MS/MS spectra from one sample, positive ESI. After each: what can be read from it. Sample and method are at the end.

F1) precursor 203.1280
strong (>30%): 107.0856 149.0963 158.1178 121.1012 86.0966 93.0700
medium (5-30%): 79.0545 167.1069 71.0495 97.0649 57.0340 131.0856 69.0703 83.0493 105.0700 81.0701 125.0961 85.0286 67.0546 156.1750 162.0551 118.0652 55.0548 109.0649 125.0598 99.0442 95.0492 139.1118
Precursor loses 2 H2O to 167.1069, 3 H2O to 149.0963. Small ions: 118.0652 C8H8N+, 86.0966 C5H12N+, 85.0286 C4H5O2+, 83.0493 C5H7O+, 81.0701 C6H9+, 71.0495 C4H7O+, 69.0703 C5H9+, 67.0546 C5H7+, 57.0340 C3H5O+, 55.0548 C4H7+. Formula: undetermined. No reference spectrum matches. Elutes at 2.1 min.

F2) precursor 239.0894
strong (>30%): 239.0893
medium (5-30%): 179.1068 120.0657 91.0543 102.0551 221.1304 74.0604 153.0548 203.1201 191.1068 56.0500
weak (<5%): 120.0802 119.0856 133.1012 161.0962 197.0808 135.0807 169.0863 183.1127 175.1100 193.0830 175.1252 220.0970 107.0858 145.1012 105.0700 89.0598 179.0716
Precursor loses CH2O2 to 193.0830. Small ions: 120.0802 C8H10N+, 120.0657 C4H10NO3+, 107.0858 C8H11+, 102.0551 C4H8NO2+, 89.0598 C4H9O2+, 74.0604 C3H8NO+, 56.0500 C3H6N+. Formula: undetermined. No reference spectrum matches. Elutes at 2.1 min.

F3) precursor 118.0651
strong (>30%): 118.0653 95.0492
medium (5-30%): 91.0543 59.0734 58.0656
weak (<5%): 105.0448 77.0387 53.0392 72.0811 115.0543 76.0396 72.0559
Ion formula C8H8N+; adduct and structure open. Elutes at 2.2 min.

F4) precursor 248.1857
strong (>30%): 248.1856 [precursor] 60.0449 [C2H6NO+] 230.1752 [C12H24NO3+ (H2O lost)] 194.1540 [C12H20NO+ (3 H2O lost)] 212.1646 [C12H22NO2+ (2 H2O lost)]
medium (5-30%): 84.0446 [C4H6NO+] 91.0543 [C7H7+] 81.0701 [C6H9+] 130.0500 [C5H8NO3+] 182.1540 [C11H20NO+ (CH6O3 lost)] 136.0759 [C8H10NO+] 70.0655 [C4H8N+] 129.0656 93.0700 [C7H9+] 102.0550 [C4H8NO2+] 95.0856 [C7H11+] 149.1326 [C11H17+ (CH9NO4 lost)] 67.0546 [C5H7+] 135.1168 [C10H15+] 200.1645 [C11H22NO2+ (CH4O2 lost)] 159.1170 [C12H15+ (H11NO4 lost)] 107.0856 [C8H11+] 133.1013 [C10H13+] 195.1380 [C12H19O2+ (2 H2O + NH3 lost)] 173.0597
weak (<5%): 177.1275 [C12H17O+ (H9NO3 lost)] 185.0597 83.0857 [C6H11+]
Tentatively the lipid SPB 12:1;O4 (C12H25NO4, [M+H]+). Elutes at 2.2 min.

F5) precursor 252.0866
strong (>30%): 177.0548 [C10H9O3+ (C2H5NO2 lost)] 145.0285 [C9H5O2+]
medium (5-30%): 120.0809 [C8H10N+] 148.0758 [C9H10NO+] 105.0336 [C7H5O+] 178.0582
weak (<5%): 146.0601 [C9H8NO+] 165.1024 117.0336 147.0915 94.0652 234.1126 116.0707 183.1130 207.1132 174.0553 88.0394 148.1120 225.1240 149.0600
Tentatively N-feruloylglycine, COc1cc(C=CC(=O)NCC(=O)O)ccc1O or a related isomer (C12H13NO5, [M+H]+). Elutes at 2.1 min.
Ranked candidates for C12H13NO5 [M+H]+: N-feruloylglycine, COc1cc(C=CC(=O)NCC(=O)O)ccc1O 0.41; COc1cc(C=CC(=O)O)ccc1OC(=O)CN (in silico) 0.04; none of these 0.55

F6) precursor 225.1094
strong (>30%): 225.1084 [precursor] 109.0649 [C7H9O+]
medium (5-30%): 207.1116 161.1067 179.1186 83.0857 [C6H11+] 175.0391 161.0951 207.0657 119.0856 [C9H11+] 81.0701 [C6H9+] 189.0895 137.1065
weak (<5%): 165.0911 [C10H13O2+ (H5NaO2 lost)] 95.0855 [C7H11+] 147.0805 [C10H11O+ (H7NaO3 lost)] 125.0598 [C7H9O2+] 189.1018 123.0804 [C8H11O+] 105.0699 [C8H9+] 91.0544 [C7H7+] 133.1012 [C10H13+ (H5NaO4 lost)] 121.0648 [C8H9O+] 151.0753 [C9H11O2+ (CH7NaO2 lost)] 207.1363 161.1323 107.0492 [C7H7O+] 95.0492 [C6H7O+]
C10H18NaO4+; most likely C10H18O4 as [M+Na]+. No structure assigned. Another ion of the same compound would help confirm this. Elutes at 2.1 min.

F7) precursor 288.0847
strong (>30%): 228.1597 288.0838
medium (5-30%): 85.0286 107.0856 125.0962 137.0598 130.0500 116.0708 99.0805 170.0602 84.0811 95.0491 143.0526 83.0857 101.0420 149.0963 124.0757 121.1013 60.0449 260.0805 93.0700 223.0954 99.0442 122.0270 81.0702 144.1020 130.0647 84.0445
Small ions: 149.0963 C10H13O+, 130.0647 C9H8N+, 130.0500 C5H8NO3+, 121.1013 C9H13+, 116.0708 C5H10NO2+, 107.0856 C8H11+, 93.0700 C7H9+, 85.0286 C4H5O2+, 84.0811 C5H10N+, 84.0445 C4H6NO+, 83.0857 C6H11+, 81.0702 C6H9+, 60.0449 C2H6NO+. Formula: undetermined. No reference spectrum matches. Elutes at 2.1 min.

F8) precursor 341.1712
strong (>30%): 136.0759 [C8H10NO+] 341.1713 [precursor] 85.0286 [C4H5O2+] 282.0970 [C13H16NO6+ (C3H9N lost)]
medium (5-30%): 180.0657 [C9H10NO3+] 162.0552 [C9H8NO2+] 60.0813 [C3H10N+] 238.1076 [C12H16NO4+] 264.0867 [C13H14NO5+ (C3H11NO lost)] 144.1020 [C7H14NO2+]
weak (<5%): 164.0708 169.1338 100.0757 137.0790 87.0443 251.0373
Tentative composition C16H25N2O6+. Elutes at 2.1 min.

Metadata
Organism or sample type: Homo sapiens
Acquired on: Q Exactive
Preparation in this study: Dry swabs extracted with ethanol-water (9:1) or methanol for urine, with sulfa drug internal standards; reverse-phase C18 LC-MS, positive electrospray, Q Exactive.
Sample: method: C18 positive ESI, Q Exactive; clinical group: healthy; extract: methanol; material: urine
Data set: Amerindians UrbanizationGradient
Repository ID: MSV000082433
